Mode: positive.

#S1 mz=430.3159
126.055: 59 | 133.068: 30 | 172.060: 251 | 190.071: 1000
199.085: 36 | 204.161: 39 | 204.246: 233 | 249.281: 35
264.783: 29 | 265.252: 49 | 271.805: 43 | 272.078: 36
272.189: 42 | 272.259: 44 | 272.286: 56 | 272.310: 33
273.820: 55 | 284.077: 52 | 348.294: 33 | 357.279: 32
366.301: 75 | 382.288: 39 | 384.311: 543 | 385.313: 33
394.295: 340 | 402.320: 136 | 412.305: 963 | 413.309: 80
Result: Low-mass fragments fit 172.060 C7H10NO4+, 126.055 C6H8NO2+. Formula: undetermined. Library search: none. tR 20.7 min.

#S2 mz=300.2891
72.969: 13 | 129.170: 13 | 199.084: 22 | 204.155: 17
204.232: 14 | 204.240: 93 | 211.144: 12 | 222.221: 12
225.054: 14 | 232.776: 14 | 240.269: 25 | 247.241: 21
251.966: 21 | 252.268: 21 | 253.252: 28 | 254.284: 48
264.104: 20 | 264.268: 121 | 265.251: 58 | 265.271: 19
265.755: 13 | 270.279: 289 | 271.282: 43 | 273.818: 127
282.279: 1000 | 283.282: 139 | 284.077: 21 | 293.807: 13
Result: Formula: undetermined. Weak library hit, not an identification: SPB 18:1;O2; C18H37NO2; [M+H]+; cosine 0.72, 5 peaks. tR 19.7 min.

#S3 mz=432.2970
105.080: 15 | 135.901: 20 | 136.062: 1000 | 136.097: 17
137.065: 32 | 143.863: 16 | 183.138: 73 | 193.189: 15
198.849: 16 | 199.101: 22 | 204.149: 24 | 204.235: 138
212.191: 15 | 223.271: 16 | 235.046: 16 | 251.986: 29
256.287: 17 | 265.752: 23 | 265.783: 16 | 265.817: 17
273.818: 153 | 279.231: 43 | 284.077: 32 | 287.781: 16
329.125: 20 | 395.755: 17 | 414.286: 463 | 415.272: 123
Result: Low-mass fragments fit 136.062 C5H6N5+. Often a marker: 136.062 (protonated adenine); isomers are possible. Formula: undetermined. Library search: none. tR 17.3 min.

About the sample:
Acquired on: LTQ Orbitrap
Medium: ISP-2 broth with sea salt
Run type: medium control
Method: LTQ Orbitrap positive mode
Data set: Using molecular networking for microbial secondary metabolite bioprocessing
Keywords: Actinomycetes, Bacillus
